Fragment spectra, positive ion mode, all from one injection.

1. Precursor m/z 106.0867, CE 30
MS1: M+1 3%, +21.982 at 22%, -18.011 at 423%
high [25-100%]:
70.0658 [C4H8N+]	88.0763 [C4H10NO+]	106.0867 [C4H12NO2+ precursor]
mid [5-25%]:
58.0659 [C3H8N+]
low [0-5%]:
60.0451 [C2H6NO+]	95.0496
Interpretation: Likely Diethanolamine, OCCNCCO (C4H11NO2, [M+H]+). Estimated probability 0.72. Eluted at 18.8 min.
Candidates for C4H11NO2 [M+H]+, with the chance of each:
- Diethanolamine, OCCNCCO, p=0.72
- something else, p=0.28

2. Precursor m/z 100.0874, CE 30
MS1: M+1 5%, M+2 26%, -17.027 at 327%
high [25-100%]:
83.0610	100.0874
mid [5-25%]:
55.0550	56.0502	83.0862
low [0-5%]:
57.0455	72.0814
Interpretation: Losses from the precursor: NH3 to 83.0610. Small ions: 83.0862 C6H11+, 83.0610 C4H7N2+. No confident formula. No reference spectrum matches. Eluted at 18.8 min.

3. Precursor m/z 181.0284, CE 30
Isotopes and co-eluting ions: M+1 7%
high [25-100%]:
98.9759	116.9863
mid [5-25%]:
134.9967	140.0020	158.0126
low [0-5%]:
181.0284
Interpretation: Reads as calcium adduct ion (CaC6H9N2O2+). Estimated probability 0.89. Eluted at 18.8 min.

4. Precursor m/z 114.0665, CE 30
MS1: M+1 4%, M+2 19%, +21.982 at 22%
high [25-100%]:
114.0666 [C4H8N3O+ precursor]
mid [5-25%]:
86.0719 [C3H8N3+]
low [0-5%]:
69.0706	72.0451 [C3H6NO+]	74.9324	79.0549	86.0606	96.0814	97.0764	104.0822
Interpretation: Tentatively Creatinine, CN1CC(=O)NC1=N or a related isomer (C4H7N3O, [M+H]+). Estimated probability 0.53. Eluted at 18.8 min.
Candidates, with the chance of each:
- Creatinine, CN1CC(=O)NC1=N as [M+H]+, p=0.38
- Creatine, CN(CC(=O)O)C(=N)N as [M+H-H2O]+, p=0.07
- something else, p=0.55

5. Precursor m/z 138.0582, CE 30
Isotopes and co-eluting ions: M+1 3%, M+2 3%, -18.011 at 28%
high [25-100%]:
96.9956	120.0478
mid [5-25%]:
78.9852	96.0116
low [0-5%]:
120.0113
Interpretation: Losses from the precursor: H2O to 120.0478, C3H9N to 78.9852. No confident formula. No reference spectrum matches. Eluted at 18.8 min.

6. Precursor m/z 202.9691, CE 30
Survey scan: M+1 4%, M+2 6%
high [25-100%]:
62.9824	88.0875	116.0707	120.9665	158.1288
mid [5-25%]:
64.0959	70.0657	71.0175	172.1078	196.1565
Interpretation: Reads as salt cluster ion (C2H6O6PNa2+). This scan alone may not settle the call. Estimated probability 0.93. Eluted at 18.9 min.

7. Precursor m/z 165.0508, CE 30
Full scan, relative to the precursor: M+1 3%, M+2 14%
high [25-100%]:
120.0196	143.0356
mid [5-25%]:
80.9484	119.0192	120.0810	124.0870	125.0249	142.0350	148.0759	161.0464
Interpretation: Reads as magnesium adduct ion (MgC6H9N2O2+). This scan alone may not settle the call. Estimated probability 0.92. Eluted at 18.9 min.

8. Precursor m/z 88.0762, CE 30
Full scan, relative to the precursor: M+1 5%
high [25-100%]:
70.0658 [C4H8N+]	88.0763 [C4H10NO+ precursor]
mid [5-25%]:
59.0499 [C3H7O+]	71.0499 [C4H7O+]
low [0-5%]:
53.0394 [C4H5+]	60.0451 [C2H6NO+]
Interpretation: C4H10NO+; most likely C4H9NO as [M+H]+. No structure assigned. Estimated probability 0.87. Eluted at 18.9 min.
Candidates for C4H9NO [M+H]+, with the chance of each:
- 3-aminobut-3-en-2-ol, C=C(N)C(C)O, p=0.12
- 1-aminobut-3-en-1-ol, C=CCC(N)O, p=0.04
- 2-methylazetidin-2-ol, CC1(O)CCN1, p=0.04
- something else, p=0.80

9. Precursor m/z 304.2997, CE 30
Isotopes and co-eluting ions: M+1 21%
high [25-100%]:
91.0548 [C7H7+]	212.2374 [C14H30N+]	304.3000 [C21H38N+ precursor]
mid [5-25%]:
58.0659 [C3H8N+]
low [0-5%]:
139.9146
Interpretation: Tentatively Benzododecinium, CCCCCCCCCCCC[N+](C)(C)Cc1ccccc1 or a related isomer (C21H38N, [M]+). Estimated probability 0.53. Eluted at 18.9 min.
Candidates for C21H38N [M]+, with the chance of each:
- Benzododecinium, CCCCCCCCCCCC[N+](C)(C)Cc1ccccc1, p=0.53
- something else, p=0.47

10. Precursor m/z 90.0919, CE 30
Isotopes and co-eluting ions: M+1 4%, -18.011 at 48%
high [25-100%]:
72.0815 [C4H10N+]	90.0919 [C4H12NO+ precursor]
mid [5-25%]:
70.0658
Interpretation: C4H12NO+; most likely C4H11NO as [M+H]+. No structure assigned. Estimated probability 0.82. Eluted at 18.9 min.
Candidates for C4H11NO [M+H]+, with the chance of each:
- Dimethylethanolamine, CN(C)CCO, p=0.48
- 2-(ethylamino)ethanol, CCNCCO, p=0.04
- something else, p=0.48

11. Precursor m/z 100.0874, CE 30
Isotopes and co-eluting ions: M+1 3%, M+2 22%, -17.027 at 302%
high [25-100%]:
83.0610 [C4H7N2+]	100.0874 [C4H10N3+ precursor]
mid [5-25%]:
55.0550	56.0502 [C3H6N+]	83.0862
low [0-5%]:
57.0454 [C2H5N2+]
Interpretation: C4H10N3+; most likely C4H9N3 as [M+H]+. No structure assigned. Estimated probability 0.80. Eluted at 18.9 min.

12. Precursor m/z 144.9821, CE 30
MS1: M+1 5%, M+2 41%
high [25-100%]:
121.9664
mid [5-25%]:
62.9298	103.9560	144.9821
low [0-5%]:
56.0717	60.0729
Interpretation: Reads as inorganic or metal-containing ion. Estimated probability 0.65. Eluted at 18.9 min.

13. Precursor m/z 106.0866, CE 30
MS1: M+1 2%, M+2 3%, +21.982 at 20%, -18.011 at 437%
high [25-100%]:
58.0659 [C3H8N+]	70.0658 [C4H8N+]	88.0763 [C4H10NO+]	106.0867 [C4H12NO2+ precursor]
low [0-5%]:
79.0548	89.0839
Interpretation: Likely Diethanolamine, OCCNCCO (C4H11NO2, [M+H]+). Estimated probability 0.71. Eluted at 18.9 min.
Candidates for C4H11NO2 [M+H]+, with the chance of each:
- Diethanolamine, OCCNCCO, p=0.71
- something else, p=0.29

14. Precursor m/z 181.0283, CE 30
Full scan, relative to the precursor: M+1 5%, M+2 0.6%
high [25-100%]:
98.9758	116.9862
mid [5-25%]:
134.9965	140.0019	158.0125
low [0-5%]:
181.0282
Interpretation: Reads as calcium adduct ion (CaC6H9N2O2+). Estimated probability 0.89. Eluted at 18.9 min.

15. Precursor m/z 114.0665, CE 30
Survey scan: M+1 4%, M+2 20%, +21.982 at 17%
high [25-100%]:
114.0665 [C4H8N3O+ precursor]
mid [5-25%]:
86.0719 [C3H8N3+]
low [0-5%]:
69.0705	72.0451 [C3H6NO+]	72.0814	79.0549	86.0607	96.0811	97.0766	104.0821
Interpretation: Tentatively Creatinine, CN1CC(=O)NC1=N or a related isomer (C4H7N3O, [M+H]+). Estimated probability 0.53. Eluted at 18.9 min.
Candidates, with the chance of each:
- Creatinine, CN1CC(=O)NC1=N as [M+H]+, p=0.38
- Creatine, CN(CC(=O)O)C(=N)N as [M+H-H2O]+, p=0.07
- something else, p=0.55

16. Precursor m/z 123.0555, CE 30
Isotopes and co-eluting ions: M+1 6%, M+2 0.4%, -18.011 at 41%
high [25-100%]:
123.0555 [C6H7N2O+ precursor]
mid [5-25%]:
80.0501 [C5H6N+]	96.0449 [C5H6NO+]
low [0-5%]:
78.0344 [C5H4N+]	78.0633	106.0291 [C6H4NO+]
Interpretation: Tentatively Nicotinamide, NC(=O)c1cccnc1 (C6H6N2O, [M+H]+). Class: Pyridines and derivatives. Estimated probability 0.64. Eluted at 18.9 min.
Candidates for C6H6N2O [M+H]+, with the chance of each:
- Nicotinamide, NC(=O)c1cccnc1, p=0.64
- something else, p=0.36

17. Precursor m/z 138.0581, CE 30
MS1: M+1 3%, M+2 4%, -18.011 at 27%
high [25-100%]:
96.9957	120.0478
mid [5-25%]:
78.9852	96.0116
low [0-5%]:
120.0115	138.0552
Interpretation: Losses from the precursor: H2O to 120.0478, C3H9N to 78.9852. No confident formula. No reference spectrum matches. Eluted at 18.9 min.

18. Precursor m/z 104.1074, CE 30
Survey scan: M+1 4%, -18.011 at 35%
high [25-100%]:
60.0815 [C3H10N+ protonated trimethylamine]	104.1074 [C5H14NO+ precursor]
mid [5-25%]:
58.0658 [C3H8N+ dimethyliminium]
Interpretation: Likely Choline, C[N+](C)(C)CCO (C5H14NO, [M]+). This scan alone may not settle the call. Estimated probability 0.87. Eluted at 18.9 min.
Candidates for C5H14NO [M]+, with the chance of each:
- Choline, C[N+](C)(C)CCO, p=0.87
- something else, p=0.13

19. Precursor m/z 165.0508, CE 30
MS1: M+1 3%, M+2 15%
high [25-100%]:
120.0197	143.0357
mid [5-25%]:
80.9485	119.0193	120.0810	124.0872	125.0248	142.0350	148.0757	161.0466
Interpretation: Reads as magnesium adduct ion (MgC6H9N2O2+). This scan alone may not settle the call. Estimated probability 0.92. Eluted at 18.9 min.

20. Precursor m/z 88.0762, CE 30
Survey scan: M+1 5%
high [25-100%]:
70.0658 [C4H8N+]	88.0763 [C4H10NO+ precursor]
mid [5-25%]:
59.0499 [C3H7O+]	71.0498 [C4H7O+]
low [0-5%]:
53.0393 [C4H5+]	58.0660	60.0451 [C2H6NO+]	66.0465	81.0697
Interpretation: C4H10NO+; most likely C4H9NO as [M+H]+. No structure assigned. Estimated probability 0.87. Eluted at 18.9 min.
Candidates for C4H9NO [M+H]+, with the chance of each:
- 3-aminobut-3-en-2-ol, C=C(N)C(C)O, p=0.12
- 1-aminobut-3-en-1-ol, C=CCC(N)O, p=0.04
- 2-methylazetidin-2-ol, CC1(O)CCN1, p=0.04
- something else, p=0.80

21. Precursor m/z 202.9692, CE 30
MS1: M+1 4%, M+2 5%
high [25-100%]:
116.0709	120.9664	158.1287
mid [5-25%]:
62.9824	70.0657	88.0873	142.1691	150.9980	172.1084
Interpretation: Reads as salt cluster ion (C2H6O6PNa2+). Estimated probability 0.95. Eluted at 18.9 min.

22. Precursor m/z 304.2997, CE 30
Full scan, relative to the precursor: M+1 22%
high [25-100%]:
91.0548 [C7H7+]	212.2373 [C14H30N+]	304.2999 [C21H38N+ precursor]
mid [5-25%]:
58.0659 [C3H8N+]
low [0-5%]:
139.9146
Interpretation: Tentatively Benzododecinium, CCCCCCCCCCCC[N+](C)(C)Cc1ccccc1 or a related isomer (C21H38N, [M]+). Class: Benzene and substituted derivatives. Estimated probability 0.52. Eluted at 18.9 min.
Candidates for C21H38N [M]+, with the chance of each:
- Benzododecinium, CCCCCCCCCCCC[N+](C)(C)Cc1ccccc1, p=0.52
- something else, p=0.48

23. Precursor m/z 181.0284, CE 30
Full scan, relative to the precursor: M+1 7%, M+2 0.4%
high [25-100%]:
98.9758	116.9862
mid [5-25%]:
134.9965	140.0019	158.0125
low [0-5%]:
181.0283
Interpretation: Reads as calcium adduct ion (CaC6H9N2O2+). Estimated probability 0.89. Eluted at 18.9 min.

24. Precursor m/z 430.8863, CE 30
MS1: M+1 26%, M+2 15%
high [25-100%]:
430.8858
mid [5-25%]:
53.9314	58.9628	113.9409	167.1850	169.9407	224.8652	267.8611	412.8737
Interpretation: Reads as inorganic or metal-containing ion. Estimated probability 0.65. Eluted at 18.9 min.

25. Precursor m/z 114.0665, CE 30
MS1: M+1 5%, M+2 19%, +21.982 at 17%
high [25-100%]:
114.0665 [C4H8N3O+ precursor]
mid [5-25%]:
86.0719 [C3H8N3+]
low [0-5%]:
68.0501	72.0450 [C3H6NO+]	83.0863	96.0813	97.0765	106.8687
Interpretation: Tentatively Creatinine, CN1CC(=O)NC1=N or a related isomer (C4H7N3O, [M+H]+). Class: Carboxylic acids and derivatives. Estimated probability 0.52. Eluted at 19.0 min.
Candidates, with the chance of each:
- Creatinine, CN1CC(=O)NC1=N as [M+H]+, p=0.37
- Creatine, CN(CC(=O)O)C(=N)N as [M+H-H2O]+, p=0.07
- something else, p=0.56

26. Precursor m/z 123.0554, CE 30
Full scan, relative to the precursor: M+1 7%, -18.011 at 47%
high [25-100%]:
123.0556 [C6H7N2O+ precursor]
mid [5-25%]:
80.0501 [C5H6N+]	96.0449 [C5H6NO+]
low [0-5%]:
78.0345 [C5H4N+]	106.0292 [C6H4NO+]
Interpretation: Tentatively Nicotinamide, NC(=O)c1cccnc1 (C6H6N2O, [M+H]+). Estimated probability 0.65. Eluted at 19.0 min.
Candidates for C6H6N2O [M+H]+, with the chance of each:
- Nicotinamide, NC(=O)c1cccnc1, p=0.65
- something else, p=0.35

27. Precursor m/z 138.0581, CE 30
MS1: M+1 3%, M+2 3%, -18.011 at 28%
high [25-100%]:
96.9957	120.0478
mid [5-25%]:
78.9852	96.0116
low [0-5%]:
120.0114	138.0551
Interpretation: Losses from the precursor: H2O to 120.0478, C3H9N to 78.9852. No confident formula. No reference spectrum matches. Eluted at 19.0 min.

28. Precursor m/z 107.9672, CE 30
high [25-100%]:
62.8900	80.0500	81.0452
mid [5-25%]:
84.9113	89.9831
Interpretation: No confident formula. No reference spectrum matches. Eluted at 19.0 min.

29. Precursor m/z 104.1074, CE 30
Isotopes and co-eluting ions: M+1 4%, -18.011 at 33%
high [25-100%]:
60.0815 [C3H10N+ protonated trimethylamine]	104.1074 [C5H14NO+ precursor]
mid [5-25%]:
58.0658 [C3H8N+ dimethyliminium]
Interpretation: Likely Choline, C[N+](C)(C)CCO (C5H14NO, [M]+). This scan alone may not settle the call. Estimated probability 0.87. Eluted at 19.0 min.
Candidates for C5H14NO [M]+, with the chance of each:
- Choline, C[N+](C)(C)CCO, p=0.87
- something else, p=0.13

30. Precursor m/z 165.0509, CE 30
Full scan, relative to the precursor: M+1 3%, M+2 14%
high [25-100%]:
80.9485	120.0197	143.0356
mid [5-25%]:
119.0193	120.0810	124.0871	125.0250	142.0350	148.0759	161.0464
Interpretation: Reads as magnesium adduct ion (MgC6H9N2O2+). This scan alone may not settle the call. Estimated probability 0.92. Eluted at 19.0 min.

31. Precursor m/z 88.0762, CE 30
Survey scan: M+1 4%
high [25-100%]:
70.0658 [C4H8N+]	88.0763 [C4H10NO+ precursor]
mid [5-25%]:
53.0393 [C4H5+]	59.0499 [C3H7O+]	71.0498 [C4H7O+]
low [0-5%]:
66.9718	75.9520
Interpretation: C4H10NO+; most likely C4H9NO as [M+H]+. No structure assigned. Estimated probability 0.87. Eluted at 19.0 min.
Candidates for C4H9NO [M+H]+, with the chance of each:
- 3-aminobut-3-en-2-ol, C=C(N)C(C)O, p=0.12
- 1-aminobut-3-en-1-ol, C=CCC(N)O, p=0.04
- 2-methylazetidin-2-ol, CC1(O)CCN1, p=0.04
- something else, p=0.80

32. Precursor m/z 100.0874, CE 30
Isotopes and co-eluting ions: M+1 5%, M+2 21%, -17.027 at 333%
high [25-100%]:
83.0610 [C4H7N2+]	100.0874 [C4H10N3+ precursor]
mid [5-25%]:
55.0550	56.0502 [C3H6N+]	83.0862
low [0-5%]:
57.0455
Interpretation: C4H10N3+; most likely C4H9N3 as [M+H]+. No structure assigned. Estimated probability 0.80. Eluted at 19.0 min.

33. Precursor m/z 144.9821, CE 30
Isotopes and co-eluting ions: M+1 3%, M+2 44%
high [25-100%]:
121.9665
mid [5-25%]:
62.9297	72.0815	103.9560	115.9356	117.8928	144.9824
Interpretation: Reads as inorganic or metal-containing ion. Estimated probability 0.80. Eluted at 19.0 min.

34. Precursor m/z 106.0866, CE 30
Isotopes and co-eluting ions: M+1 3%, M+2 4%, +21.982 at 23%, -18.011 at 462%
high [25-100%]:
70.0659 [C4H8N+]	88.0763 [C4H10NO+]	106.0867 [C4H12NO2+ precursor]
mid [5-25%]:
58.0659 [C3H8N+]
low [0-5%]:
57.9464	77.0907	79.0547	93.1161
Interpretation: Tentatively Diethanolamine, OCCNCCO (C4H11NO2, [M+H]+). Estimated probability 0.61. Eluted at 19.0 min.
Candidates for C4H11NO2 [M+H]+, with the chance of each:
- Diethanolamine, OCCNCCO, p=0.61
- something else, p=0.39

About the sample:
Species: Mus musculus
Instrument: Thermo Q Exactive HF-X Orbitrap
Treatment: fasting 18 h
Extract: acetonitrile/methanol/water 4/4/2
Genotype: hepatic Pptc7 knockout
Material: Liver
Method: HILIC positive mode
Title: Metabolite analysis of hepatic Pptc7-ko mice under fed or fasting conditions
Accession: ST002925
